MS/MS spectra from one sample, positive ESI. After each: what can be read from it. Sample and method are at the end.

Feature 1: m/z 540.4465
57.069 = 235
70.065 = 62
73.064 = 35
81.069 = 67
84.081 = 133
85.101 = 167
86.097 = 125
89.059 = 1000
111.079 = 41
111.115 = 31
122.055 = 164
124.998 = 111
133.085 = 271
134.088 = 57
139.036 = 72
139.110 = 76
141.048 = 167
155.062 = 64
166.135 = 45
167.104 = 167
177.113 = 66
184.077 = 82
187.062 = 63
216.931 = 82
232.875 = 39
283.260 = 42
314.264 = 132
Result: Best ion formula, uncertain: C28H62NO8+. It comes off at 6.2 min.
Peak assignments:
- m/z 85.101 C6H13+
- m/z 57.069 C4H9+
Ranked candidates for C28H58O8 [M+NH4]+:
- CCCCCCCCCCCCCCOCCOCCOCCOCCOCCOCCOCCO 29%
- something else 71%

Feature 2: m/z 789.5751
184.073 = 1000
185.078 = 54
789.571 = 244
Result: Best ion formula, uncertain: C42H82N2O9P+. It comes off at 6.2 min.

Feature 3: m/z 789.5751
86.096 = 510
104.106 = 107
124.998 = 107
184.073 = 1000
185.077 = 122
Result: Best ion formula, uncertain: C42H82N2O9P+. This scan alone may not settle the call. It comes off at 6.2 min.
Peak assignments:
- m/z 124.998 C4HN2O3+
- m/z 86.096 C5H12N+

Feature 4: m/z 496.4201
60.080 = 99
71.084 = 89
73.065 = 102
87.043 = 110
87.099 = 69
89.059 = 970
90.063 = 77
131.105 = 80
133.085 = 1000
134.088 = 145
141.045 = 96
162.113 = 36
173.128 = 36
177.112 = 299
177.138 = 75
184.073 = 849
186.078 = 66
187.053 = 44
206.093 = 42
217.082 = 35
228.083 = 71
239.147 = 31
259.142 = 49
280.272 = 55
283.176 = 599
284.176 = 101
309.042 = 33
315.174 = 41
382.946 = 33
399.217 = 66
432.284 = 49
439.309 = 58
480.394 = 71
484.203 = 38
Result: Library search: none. Formula: undetermined. By mass alone: 141.045 C9H5N2+, 89.059 C4H9O2+, 73.065 C4H9O+. It comes off at 6.2 min.

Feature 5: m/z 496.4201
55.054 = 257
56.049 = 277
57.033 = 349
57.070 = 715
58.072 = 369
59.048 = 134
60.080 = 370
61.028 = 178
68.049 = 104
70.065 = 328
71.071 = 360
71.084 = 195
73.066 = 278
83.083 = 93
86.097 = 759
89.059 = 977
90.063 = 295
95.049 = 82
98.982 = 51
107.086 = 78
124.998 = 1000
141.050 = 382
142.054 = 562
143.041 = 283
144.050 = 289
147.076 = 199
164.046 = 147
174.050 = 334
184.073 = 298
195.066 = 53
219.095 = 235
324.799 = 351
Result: Best ion formula, uncertain: C26H58NO7+. This scan alone may not settle the call. It comes off at 6.2 min.

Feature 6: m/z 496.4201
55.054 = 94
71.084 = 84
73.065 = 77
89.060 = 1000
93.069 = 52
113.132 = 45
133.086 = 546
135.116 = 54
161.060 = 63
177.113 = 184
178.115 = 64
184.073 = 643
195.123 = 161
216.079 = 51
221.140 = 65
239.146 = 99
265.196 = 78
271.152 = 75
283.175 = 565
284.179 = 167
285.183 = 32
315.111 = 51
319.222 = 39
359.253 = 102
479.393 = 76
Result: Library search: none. Formula: undetermined. By mass alone: 133.086 C6H13O3+, 93.069 C7H9+, 89.060 C4H9O2+, 55.054 C4H7+. It comes off at 6.2 min.

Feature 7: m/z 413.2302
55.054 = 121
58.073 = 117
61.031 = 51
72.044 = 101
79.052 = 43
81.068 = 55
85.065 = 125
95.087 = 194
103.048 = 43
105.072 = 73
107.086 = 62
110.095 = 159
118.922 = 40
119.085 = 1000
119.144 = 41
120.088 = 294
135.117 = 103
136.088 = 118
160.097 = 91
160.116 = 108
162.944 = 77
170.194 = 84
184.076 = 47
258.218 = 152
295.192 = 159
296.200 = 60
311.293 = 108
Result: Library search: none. Formula: undetermined. By mass alone: 160.097 C7H14NO3+, 135.117 C10H15+, 119.085 C9H11+, 107.086 C8H11+, 85.065 C5H9O+, 72.044 C3H6NO+, 55.054 C4H7+. It comes off at 6.2 min.

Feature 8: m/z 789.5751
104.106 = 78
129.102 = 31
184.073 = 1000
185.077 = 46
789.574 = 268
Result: Best ion formula, uncertain: C42H82N2O9P+. It comes off at 6.3 min.

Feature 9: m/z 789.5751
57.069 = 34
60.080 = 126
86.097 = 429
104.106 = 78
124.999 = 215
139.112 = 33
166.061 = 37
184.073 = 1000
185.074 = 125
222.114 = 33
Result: Best ion formula, uncertain: C42H82N2O9P+. This scan alone may not settle the call. It comes off at 6.3 min.
Peak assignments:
- m/z 124.999 C4HN2O3+
- m/z 104.106 C5H14NO+
- m/z 86.097 C5H12N+
- m/z 60.080 C3H10N+

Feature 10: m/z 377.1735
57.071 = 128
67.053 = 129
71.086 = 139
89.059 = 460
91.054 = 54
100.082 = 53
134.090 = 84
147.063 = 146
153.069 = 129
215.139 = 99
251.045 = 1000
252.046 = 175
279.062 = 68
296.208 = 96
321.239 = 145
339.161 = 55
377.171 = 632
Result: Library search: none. Formula: undetermined. By mass alone: 91.054 C7H7+, 89.059 C4H9O2+, 71.086 C5H11+, 67.053 C5H7+, 57.071 C4H9+. It comes off at 6.3 min.

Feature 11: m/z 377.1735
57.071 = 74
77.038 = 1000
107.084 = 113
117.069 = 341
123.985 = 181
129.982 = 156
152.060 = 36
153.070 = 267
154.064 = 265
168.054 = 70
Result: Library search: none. Formula: undetermined. By mass alone: 117.069 C9H9+, 77.038 C6H5+. It comes off at 6.3 min.

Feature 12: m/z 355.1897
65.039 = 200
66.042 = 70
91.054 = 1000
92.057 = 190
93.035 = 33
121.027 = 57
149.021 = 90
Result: Tentatively 2-O-benzyl 1-O-heptyl benzene-1,2-dicarboxylate, CCCCCCCOC(=O)c1ccccc1C(=O)OCc1ccccc1 or a related isomer (C22H26O4, [M+H]+). This scan alone may not settle the call. It comes off at 6.3 min.
Peak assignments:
- m/z 91.054 C7H7+
- m/z 65.039 C5H5+
Ranked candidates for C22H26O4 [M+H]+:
- 1-O-benzyl 2-O-(2-ethylpentyl) benzene-1,2-dicarboxylate, CCCC(CC)COC(=O)c1ccccc1C(=O)OCc1ccccc1 30%
- 2-O-benzyl 1-O-heptyl benzene-1,2-dicarboxylate, CCCCCCCOC(=O)c1ccccc1C(=O)OCc1ccccc1 15%
- something else 55%

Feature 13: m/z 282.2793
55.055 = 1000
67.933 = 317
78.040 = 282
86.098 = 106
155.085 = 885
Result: Composition C18H36NO+; not identified further. It comes off at 6.3 min.

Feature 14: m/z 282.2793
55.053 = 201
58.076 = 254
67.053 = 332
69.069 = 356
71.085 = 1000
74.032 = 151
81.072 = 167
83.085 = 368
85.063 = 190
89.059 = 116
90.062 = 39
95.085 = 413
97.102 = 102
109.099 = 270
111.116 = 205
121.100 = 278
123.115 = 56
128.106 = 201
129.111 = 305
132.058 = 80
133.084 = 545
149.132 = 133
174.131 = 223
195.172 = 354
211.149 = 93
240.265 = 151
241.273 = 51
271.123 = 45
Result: Likely formula C18H35NO ([M+H]+, ion C18H36NO+). It comes off at 6.4 min.

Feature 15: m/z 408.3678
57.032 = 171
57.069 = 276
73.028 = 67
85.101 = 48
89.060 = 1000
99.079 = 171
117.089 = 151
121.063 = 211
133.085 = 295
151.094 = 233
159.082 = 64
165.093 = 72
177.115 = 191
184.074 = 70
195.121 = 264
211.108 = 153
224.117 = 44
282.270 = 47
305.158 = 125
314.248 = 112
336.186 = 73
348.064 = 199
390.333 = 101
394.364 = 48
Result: Best ion formula, uncertain: C22H50NO5+. It comes off at 6.4 min.

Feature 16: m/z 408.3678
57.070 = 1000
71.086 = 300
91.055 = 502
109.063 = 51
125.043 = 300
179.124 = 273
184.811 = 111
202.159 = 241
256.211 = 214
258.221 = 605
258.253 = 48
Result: Best ion formula, uncertain: C22H50NO5+. This scan alone may not settle the call. It comes off at 6.4 min.
Peak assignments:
- m/z 91.055 C7H7+
- m/z 71.086 C5H11+
- m/z 57.070 C4H9+
Ranked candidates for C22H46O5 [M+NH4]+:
- 2-[2-[2-(2-tetradecoxyethoxy)ethoxy]ethoxy]ethanol, CCCCCCCCCCCCCCOCCOCCOCCOCCO 24%
- 1-[2-[2-[2-(2-heptoxyethoxy)ethoxy]ethoxy]ethoxy]heptane, CCCCCCCOCCOCCOCCOCCOCCCCCCC 5%
- 1-[2-[2-[2-(2-butoxyethoxy)ethoxy]ethoxy]ethoxy]decane, CCCCCCCCCCOCCOCCOCCOCCOCCCC 3%
- something else 68%

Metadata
Organism: Tunicata
Mass spectrometer: 6545 Q-TOF LC/MS
Study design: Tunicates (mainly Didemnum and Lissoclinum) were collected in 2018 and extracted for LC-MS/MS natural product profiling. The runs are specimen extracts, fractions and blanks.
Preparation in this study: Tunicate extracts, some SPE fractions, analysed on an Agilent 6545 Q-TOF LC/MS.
Method: Agilent 6545 Q-TOF LC/MS
Material: tunicate
Study: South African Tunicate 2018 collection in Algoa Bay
